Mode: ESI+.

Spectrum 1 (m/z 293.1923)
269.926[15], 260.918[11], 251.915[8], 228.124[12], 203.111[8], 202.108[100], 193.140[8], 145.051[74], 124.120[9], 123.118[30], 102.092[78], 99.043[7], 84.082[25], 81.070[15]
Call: Small ions: 123.118 C9H15+, 81.070 C6H9+. Formula: undetermined. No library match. Observed at 153 s.

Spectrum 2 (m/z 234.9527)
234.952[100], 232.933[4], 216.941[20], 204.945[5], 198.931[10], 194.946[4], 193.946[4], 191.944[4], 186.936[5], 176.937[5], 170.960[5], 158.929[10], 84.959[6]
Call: Reads as inorganic or metal-containing ion. Confidence 0.80. Observed at 37 s.

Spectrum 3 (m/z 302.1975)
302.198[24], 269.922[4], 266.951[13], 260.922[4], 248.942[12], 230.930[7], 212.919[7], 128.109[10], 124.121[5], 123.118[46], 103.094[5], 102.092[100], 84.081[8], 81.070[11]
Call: Ion C15H28NO5+, likely [M+H]+ of C15H27NO5; structure open. A better scan would help confirm this. Confidence 0.71. Observed at 45 s.
Fragment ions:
- 302.198: C15H28NO5+ precursor
- 123.118: C9H15+
- 102.092: C5H12NO+
- 84.081: C5H10N+
- 81.070: C6H9+

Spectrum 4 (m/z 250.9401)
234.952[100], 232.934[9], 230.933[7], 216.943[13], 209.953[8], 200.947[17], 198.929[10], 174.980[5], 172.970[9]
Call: Reads as inorganic or metal-containing ion. Confidence 0.80. Observed at 144 s.

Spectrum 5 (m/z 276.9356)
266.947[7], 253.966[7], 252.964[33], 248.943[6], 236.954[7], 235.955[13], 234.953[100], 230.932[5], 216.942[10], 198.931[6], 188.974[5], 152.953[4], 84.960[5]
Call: Reads as inorganic or metal-containing ion. Confidence 0.80. Observed at 47 s.

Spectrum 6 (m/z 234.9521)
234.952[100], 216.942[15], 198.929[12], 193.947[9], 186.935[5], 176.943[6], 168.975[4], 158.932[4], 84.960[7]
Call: Reads as inorganic or metal-containing ion. Confidence 0.80. Observed at 101 s.

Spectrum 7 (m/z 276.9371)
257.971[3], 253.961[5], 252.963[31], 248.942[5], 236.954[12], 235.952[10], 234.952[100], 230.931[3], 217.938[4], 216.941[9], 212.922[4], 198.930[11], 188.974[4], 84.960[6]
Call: Reads as inorganic or metal-containing ion. Confidence 0.80. Observed at 49 s.

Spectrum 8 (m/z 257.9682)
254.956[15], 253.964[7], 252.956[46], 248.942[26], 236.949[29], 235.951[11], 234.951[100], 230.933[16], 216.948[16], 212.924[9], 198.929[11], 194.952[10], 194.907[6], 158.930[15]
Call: Reads as inorganic or metal-containing ion. Confidence 0.80. Observed at 135 s.

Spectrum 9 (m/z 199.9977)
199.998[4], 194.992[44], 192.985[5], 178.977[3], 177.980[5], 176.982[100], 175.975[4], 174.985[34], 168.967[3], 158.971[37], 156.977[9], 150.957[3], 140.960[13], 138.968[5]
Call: Reads as inorganic or metal-containing ion. Confidence 0.80. Observed at 128 s.

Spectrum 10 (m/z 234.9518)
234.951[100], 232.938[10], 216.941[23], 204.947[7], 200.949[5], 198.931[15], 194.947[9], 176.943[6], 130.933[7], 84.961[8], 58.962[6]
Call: Reads as inorganic or metal-containing ion. Confidence 0.80. Observed at 153 s.

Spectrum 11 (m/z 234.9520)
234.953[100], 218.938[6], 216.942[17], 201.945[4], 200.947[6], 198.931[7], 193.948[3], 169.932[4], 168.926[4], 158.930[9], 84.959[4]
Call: Reads as inorganic or metal-containing ion. Confidence 0.80. Observed at 39 s.

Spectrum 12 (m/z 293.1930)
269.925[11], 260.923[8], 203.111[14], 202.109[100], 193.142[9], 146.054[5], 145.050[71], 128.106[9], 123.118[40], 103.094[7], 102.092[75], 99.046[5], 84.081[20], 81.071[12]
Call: Small ions: 123.118 C9H15+, 84.081 C5H10N+, 81.071 C6H9+. Often a marker: 84.081 (lysine or pipecolate immonium); isomers are possible. Formula: undetermined. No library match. Observed at 155 s.

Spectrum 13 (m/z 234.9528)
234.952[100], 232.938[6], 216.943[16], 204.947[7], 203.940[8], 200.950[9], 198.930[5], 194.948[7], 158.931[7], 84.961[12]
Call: Reads as inorganic or metal-containing ion. Confidence 0.80. Observed at 152 s.

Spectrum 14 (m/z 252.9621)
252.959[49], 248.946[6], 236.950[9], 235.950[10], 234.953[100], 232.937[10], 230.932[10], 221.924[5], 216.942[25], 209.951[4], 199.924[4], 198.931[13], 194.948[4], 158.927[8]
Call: Reads as inorganic or metal-containing ion. Confidence 0.80. Observed at 94 s.

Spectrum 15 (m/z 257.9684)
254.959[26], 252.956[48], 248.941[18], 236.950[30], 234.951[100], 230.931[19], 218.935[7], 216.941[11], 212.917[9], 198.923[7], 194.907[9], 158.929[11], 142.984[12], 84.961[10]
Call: Reads as inorganic or metal-containing ion. Confidence 0.80. Observed at 70 s.

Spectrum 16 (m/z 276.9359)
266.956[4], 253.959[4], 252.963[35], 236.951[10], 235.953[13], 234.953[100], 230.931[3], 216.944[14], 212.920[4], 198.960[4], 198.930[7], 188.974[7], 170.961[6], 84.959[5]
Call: Reads as inorganic or metal-containing ion. Confidence 0.80. Observed at 41 s.

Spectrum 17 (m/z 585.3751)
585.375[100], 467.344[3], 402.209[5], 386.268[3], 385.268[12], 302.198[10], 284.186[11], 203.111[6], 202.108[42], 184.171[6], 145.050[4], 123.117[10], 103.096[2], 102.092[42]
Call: Ion C30H53N2O9+, likely [M+H]+ of C30H52N2O9; structure open. Confidence 0.73. Observed at 158 s.
Fragment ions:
- 585.375: C30H53N2O9+ precursor
- 302.198: C15H28NO5+
- 284.186: C15H26NO4+
- 202.108: C9H16NO4+
- 184.171: C11H22NO+
- 145.050: C6H9O4+
- 123.117: C9H15+
- 102.092: C5H12NO+

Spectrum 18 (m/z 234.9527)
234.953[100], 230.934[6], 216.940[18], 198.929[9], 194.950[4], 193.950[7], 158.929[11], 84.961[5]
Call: Reads as inorganic or metal-containing ion. Confidence 0.80. Observed at 132 s.

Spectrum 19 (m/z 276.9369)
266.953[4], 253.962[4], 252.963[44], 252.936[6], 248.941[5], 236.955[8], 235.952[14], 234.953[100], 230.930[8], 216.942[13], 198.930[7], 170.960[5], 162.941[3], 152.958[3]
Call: Reads as inorganic or metal-containing ion. Confidence 0.80. Observed at 113 s.

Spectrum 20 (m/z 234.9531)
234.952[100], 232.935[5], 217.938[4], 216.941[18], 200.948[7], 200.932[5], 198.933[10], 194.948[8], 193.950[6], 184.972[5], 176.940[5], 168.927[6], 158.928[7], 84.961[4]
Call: Reads as inorganic or metal-containing ion. Confidence 0.80. Observed at 50 s.

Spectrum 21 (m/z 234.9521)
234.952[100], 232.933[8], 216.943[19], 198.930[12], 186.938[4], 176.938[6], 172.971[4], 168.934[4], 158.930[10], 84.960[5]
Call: Reads as inorganic or metal-containing ion. Confidence 0.80. Observed at 52 s.

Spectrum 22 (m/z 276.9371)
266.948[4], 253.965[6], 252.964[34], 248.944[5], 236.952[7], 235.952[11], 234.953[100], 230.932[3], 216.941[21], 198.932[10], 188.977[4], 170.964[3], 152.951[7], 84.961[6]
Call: Reads as inorganic or metal-containing ion. Confidence 0.80. Observed at 81 s.

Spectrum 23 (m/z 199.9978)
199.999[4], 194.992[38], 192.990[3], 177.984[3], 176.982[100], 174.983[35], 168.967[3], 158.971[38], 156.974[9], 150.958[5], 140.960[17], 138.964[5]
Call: Reads as inorganic or metal-containing ion. Confidence 0.80. Observed at 65 s.

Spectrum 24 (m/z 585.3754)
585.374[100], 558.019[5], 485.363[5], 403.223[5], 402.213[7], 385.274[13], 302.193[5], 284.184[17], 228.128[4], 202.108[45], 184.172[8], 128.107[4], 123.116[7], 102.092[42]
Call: Ion C30H53N2O9+, likely [M+H]+ of C30H52N2O9; structure open. Confidence 0.72. Observed at 156 s.
Fragment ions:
- 585.374: C30H53N2O9+ precursor
- 485.363: C26H49N2O6+
- 403.223: C19H33NO8+•
- 402.213: C19H32NO8+
- 385.274: C20H37N2O5+
- 302.193: C22H24N+
- 202.108: C9H16NO4+
- 128.107: C7H14NO+
- 102.092: C5H12NO+

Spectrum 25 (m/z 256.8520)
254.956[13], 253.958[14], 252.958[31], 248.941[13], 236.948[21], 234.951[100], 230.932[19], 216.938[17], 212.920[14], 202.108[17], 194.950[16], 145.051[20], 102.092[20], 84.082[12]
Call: Formula: undetermined. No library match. Observed at 158 s.

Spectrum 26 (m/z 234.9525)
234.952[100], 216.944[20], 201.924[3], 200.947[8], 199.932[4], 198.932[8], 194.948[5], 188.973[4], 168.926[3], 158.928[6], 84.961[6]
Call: Reads as inorganic or metal-containing ion. Confidence 0.80. Observed at 72 s.

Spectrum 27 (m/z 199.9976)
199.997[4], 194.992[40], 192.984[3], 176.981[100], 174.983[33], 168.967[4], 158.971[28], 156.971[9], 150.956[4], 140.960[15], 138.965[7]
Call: Reads as inorganic or metal-containing ion. Confidence 0.80. Observed at 96 s.

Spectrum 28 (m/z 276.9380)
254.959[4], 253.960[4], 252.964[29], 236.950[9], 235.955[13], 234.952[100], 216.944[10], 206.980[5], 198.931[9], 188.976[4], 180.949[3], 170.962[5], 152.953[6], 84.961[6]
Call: Reads as inorganic or metal-containing ion. Confidence 0.80. Observed at 144 s.

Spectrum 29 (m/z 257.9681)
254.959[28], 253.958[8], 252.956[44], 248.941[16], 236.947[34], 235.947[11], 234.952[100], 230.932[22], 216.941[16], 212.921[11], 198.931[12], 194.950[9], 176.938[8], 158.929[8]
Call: Reads as inorganic or metal-containing ion. Confidence 0.80. Observed at 133 s.

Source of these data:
Species: Mus musculus
Acquired on: impact
Preparation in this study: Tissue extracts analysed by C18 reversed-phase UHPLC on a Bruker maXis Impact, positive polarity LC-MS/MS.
Material: cervix
Method: C18 RP-UHPLC positive maXis Impact
Treatment: Trichomonas colonization
